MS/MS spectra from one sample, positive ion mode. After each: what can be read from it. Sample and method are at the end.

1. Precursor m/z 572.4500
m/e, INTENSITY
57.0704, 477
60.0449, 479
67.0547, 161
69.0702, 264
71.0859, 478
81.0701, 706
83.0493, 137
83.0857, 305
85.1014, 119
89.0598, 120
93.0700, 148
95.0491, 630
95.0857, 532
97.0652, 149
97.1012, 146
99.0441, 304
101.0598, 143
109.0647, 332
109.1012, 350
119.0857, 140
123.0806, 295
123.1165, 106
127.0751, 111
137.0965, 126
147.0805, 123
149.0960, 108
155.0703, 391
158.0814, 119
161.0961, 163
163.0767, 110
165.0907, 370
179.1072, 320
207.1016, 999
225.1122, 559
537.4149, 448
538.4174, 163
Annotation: Best ion formula, uncertain: C32H62NO7+. Estimated probability 0.78. tR 5.8 min.
Peak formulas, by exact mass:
- m/z 57.0704 C4H9+
- m/z 67.0547 C5H7+
- m/z 69.0702 C5H9+
- m/z 71.0859 C5H11+
- m/z 81.0701 C6H9+
- m/z 83.0493 C5H7O+
- m/z 83.0857 C6H11+
- m/z 85.1014 C6H13+
- m/z 93.0700 C7H9+
- m/z 95.0491 C6H7O+
- m/z 95.0857 C7H11+
- m/z 97.0652 C6H9O+
- m/z 97.1012 C7H13+
- m/z 99.0441 C5H7O2+
- m/z 101.0598 C5H9O2+
- m/z 109.0647 C7H9O+
- m/z 109.1012 C8H13+
- m/z 119.0857 C9H11+
- m/z 123.0806 C8H11O+
- m/z 123.1165 C9H15+
- m/z 127.0751 C7H11O2+
- m/z 137.0965 C9H13O+
- m/z 147.0805 C10H11O+
- m/z 149.0960 C10H13O+
- m/z 155.0703 C8H11O3+
- m/z 158.0814 C7H12NO3+
- m/z 161.0961 C11H13O+
- m/z 165.0907 C10H13O2+
- m/z 179.1072 C11H15O2+
- m/z 207.1016 C12H15O3+
- m/z 225.1122 C12H17O4+
- m/z 537.4149 C32H57O6+ (loss of H2O + NH3)

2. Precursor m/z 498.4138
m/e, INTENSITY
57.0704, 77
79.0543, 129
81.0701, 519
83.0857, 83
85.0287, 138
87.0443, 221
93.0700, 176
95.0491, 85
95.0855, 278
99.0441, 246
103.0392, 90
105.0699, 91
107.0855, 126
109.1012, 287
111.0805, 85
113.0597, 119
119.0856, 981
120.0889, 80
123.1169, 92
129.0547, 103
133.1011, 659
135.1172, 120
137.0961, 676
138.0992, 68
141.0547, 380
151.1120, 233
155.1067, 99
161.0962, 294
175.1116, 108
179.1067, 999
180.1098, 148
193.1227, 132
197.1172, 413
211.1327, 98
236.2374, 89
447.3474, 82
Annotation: Best ion formula, uncertain: C29H56NO5+. Estimated probability 0.56. tR 5.8 min.
Peak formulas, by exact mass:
- m/z 57.0704 C4H9+
- m/z 79.0543 C6H7+
- m/z 81.0701 C6H9+
- m/z 83.0857 C6H11+
- m/z 85.0287 C4H5O2+
- m/z 87.0443 C4H7O2+
- m/z 93.0700 C7H9+
- m/z 95.0491 C6H7O+
- m/z 95.0855 C7H11+
- m/z 99.0441 C5H7O2+
- m/z 103.0392 C4H7O3+
- m/z 105.0699 C8H9+
- m/z 107.0855 C8H11+
- m/z 109.1012 C8H13+
- m/z 111.0805 C7H11O+
- m/z 113.0597 C6H9O2+
- m/z 119.0856 C9H11+
- m/z 123.1169 C9H15+
- m/z 129.0547 C6H9O3+
- m/z 133.1011 C10H13+
- m/z 135.1172 C10H15+
- m/z 137.0961 C9H13O+
- m/z 141.0547 C7H9O3+
- m/z 151.1120 C10H15O+
- m/z 155.1067 C9H15O2+
- m/z 161.0962 C11H13O+
- m/z 175.1116 C12H15O+
- m/z 179.1067 C11H15O2+
- m/z 193.1227 C12H17O2+
- m/z 197.1172 C11H17O3+
- m/z 211.1327 C12H19O3+
- m/z 236.2374 C16H30N+

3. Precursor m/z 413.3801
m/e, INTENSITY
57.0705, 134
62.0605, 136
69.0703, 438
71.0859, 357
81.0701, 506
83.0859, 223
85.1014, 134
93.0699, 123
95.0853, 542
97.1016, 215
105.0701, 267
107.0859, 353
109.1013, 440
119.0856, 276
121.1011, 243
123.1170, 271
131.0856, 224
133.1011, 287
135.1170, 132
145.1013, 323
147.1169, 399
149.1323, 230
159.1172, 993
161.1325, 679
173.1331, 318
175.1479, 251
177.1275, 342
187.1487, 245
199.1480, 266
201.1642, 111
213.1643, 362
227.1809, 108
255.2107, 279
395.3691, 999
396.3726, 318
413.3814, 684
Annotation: Mass differences fit H2O to 395.3691. Small ions: 173.1331 C13H17+, 161.1325 C12H17+, 159.1172 C12H15+, 149.1323 C11H17+, 147.1169 C11H15+, 145.1013 C11H13+, 135.1170 C10H15+, 133.1011 C10H13+, 131.0856 C10H11+, 123.1170 C9H15+, 121.1011 C9H13+, 119.0856 C9H11+, 109.1013 C8H13+, 107.0859 C8H11+, 105.0701 C8H9+, 97.1016 C7H13+, 95.0853 C7H11+, 93.0699 C7H9+, 85.1014 C6H13+, 83.0859 C6H11+, 81.0701 C6H9+, 71.0859 C5H11+, 69.0703 C5H9+, 62.0605 C2H8NO+, 57.0705 C4H9+. tR 5.8 min.

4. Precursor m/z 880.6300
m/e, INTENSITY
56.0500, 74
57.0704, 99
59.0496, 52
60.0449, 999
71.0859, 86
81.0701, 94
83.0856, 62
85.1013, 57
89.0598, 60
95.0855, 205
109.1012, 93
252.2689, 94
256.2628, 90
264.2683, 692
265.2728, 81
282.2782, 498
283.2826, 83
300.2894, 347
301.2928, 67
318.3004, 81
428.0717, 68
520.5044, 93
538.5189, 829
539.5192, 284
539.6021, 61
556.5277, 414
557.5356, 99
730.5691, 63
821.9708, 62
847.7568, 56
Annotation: Tentatively the lipid Hex2Cer 34:1;O3 (C46H87NO14, [M+H]+). The selected precursor is its M+2 isotope peak. Estimated probability 0.52. tR 5.8 min.

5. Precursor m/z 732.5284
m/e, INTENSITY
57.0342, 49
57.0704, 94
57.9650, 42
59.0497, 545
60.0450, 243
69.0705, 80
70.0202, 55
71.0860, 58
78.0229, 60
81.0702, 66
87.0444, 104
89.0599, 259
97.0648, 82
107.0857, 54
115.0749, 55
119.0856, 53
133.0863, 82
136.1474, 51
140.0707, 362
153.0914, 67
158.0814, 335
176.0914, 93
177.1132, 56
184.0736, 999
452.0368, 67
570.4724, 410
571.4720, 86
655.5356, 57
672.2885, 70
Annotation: Small ions: 158.0814 C7H12NO3+, 140.0707 C7H10NO2+, 133.0863 C6H13O3+, 119.0856 C9H11+, 107.0857 C8H11+, 89.0599 C4H9O2+, 87.0444 C4H7O2+, 81.0702 C6H9+, 71.0860 C5H11+, 69.0705 C5H9+, 60.0450 C2H6NO+, 59.0497 C3H7O+, 57.0704 C4H9+. Commonly read as 89.0599 (polyethylene glycol unit), though other structures fit. tR 5.8 min.

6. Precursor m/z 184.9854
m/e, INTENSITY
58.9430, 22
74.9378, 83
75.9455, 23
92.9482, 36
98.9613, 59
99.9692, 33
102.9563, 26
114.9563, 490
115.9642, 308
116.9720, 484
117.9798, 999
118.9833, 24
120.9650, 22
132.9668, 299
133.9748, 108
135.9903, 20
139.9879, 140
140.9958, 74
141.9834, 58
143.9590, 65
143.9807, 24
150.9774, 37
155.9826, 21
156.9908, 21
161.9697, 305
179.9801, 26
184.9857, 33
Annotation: Likely inorganic or metal-containing ion. Estimated probability 0.80. tR 5.8 min.

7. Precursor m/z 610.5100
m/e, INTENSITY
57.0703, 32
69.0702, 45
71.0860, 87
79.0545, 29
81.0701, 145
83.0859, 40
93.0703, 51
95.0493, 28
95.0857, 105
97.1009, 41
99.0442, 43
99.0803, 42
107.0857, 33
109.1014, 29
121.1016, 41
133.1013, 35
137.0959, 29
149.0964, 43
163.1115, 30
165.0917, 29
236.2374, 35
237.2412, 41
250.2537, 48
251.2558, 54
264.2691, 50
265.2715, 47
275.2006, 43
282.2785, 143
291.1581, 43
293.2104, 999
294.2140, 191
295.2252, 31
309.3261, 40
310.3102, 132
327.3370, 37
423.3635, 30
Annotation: Small ions: 95.0857 C7H11+, 93.0703 C7H9+, 81.0701 C6H9+, 71.0860 C5H11+. tR 5.8 min.

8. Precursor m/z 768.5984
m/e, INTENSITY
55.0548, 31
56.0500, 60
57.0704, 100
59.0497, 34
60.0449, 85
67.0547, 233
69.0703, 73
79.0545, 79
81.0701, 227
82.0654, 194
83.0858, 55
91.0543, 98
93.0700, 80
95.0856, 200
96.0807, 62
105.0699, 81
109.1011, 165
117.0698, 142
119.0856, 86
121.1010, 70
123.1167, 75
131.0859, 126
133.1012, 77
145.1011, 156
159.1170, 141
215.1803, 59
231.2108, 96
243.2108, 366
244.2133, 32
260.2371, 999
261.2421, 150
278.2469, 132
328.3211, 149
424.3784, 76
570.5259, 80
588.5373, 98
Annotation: Tentatively the lipid HexCer 38:3;O3 (C44H81NO9, [M+H]+). Estimated probability 0.87. tR 5.9 min.
Peak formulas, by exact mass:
- m/z 56.0500 C3H6N+
- m/z 57.0704 C4H9+
- m/z 60.0449 C2H6NO+
- m/z 67.0547 C5H7+
- m/z 69.0703 C5H9+
- m/z 79.0545 C6H7+
- m/z 81.0701 C6H9+
- m/z 82.0654 C5H8N+
- m/z 83.0858 C6H11+
- m/z 91.0543 C7H7+
- m/z 93.0700 C7H9+
- m/z 95.0856 C7H11+
- m/z 96.0807 C6H10N+
- m/z 105.0699 C8H9+
- m/z 109.1011 C8H13+
- m/z 117.0698 C9H9+
- m/z 119.0856 C9H11+
- m/z 121.1010 C9H13+
- m/z 123.1167 C9H15+
- m/z 131.0859 C10H11+
- m/z 133.1012 C10H13+
- m/z 145.1011 C11H13+
- m/z 159.1170 C12H15+
- m/z 215.1803 C16H23+
- m/z 231.2108 C17H27+
- m/z 243.2108 C18H27+
- m/z 260.2371 C18H30N+
- m/z 278.2469 C18H32NO+
- m/z 328.3211 C20H42NO2+
- m/z 424.3784 C26H50NO3+
- m/z 570.5259 C38H68NO2+
- m/z 588.5373 C38H70NO3+

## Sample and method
Species: Homo sapiens
Mass spectrometer: Q Exactive
Time: day 6
Extract: ethanol-water (9:1)
Material: feces
Method: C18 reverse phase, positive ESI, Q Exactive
